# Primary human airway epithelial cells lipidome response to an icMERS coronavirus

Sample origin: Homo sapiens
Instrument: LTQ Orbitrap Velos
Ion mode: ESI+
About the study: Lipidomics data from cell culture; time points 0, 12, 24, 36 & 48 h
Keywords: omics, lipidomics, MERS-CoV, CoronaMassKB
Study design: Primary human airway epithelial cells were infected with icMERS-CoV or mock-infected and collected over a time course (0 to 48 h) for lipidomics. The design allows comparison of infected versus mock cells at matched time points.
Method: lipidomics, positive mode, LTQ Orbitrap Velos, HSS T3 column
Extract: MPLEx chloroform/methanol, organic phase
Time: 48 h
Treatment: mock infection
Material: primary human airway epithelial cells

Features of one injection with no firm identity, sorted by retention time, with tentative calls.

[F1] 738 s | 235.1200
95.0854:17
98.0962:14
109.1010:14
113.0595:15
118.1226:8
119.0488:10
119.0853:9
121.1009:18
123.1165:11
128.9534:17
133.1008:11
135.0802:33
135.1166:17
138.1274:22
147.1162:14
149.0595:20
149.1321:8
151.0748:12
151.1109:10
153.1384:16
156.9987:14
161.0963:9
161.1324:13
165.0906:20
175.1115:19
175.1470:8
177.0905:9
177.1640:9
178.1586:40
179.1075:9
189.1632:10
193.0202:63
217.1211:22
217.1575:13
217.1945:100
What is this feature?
Small ions: 161.1324 C12H17+, 153.1384 C9H17N2+, 138.1274 C9H16N+, 133.1008 C10H13+, 123.1165 C9H15+, 119.0853 C9H11+, 118.1226 C6H16NO+, 109.1010 C8H13+, 98.0962 C6H12N+, 95.0854 C7H11+.

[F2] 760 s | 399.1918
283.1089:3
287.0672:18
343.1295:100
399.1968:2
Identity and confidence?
Tentative formulas, best first: C20H32O6P+, score 0.59. If right, neutral C20H31O6P, [M+H]+. Assuming C20H32O6P+: assigned ions: 343.1295 C16H24O6P+, 287.0672 C12H16O6P+. Losses from the precursor: C4H8 to 343.1295.

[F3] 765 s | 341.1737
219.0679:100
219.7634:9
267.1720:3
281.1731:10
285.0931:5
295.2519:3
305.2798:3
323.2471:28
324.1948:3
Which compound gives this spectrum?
Composition C21H25O4+; not identified further. This scan alone may not settle the call. Much of the strong signal is not assigned to this ion.
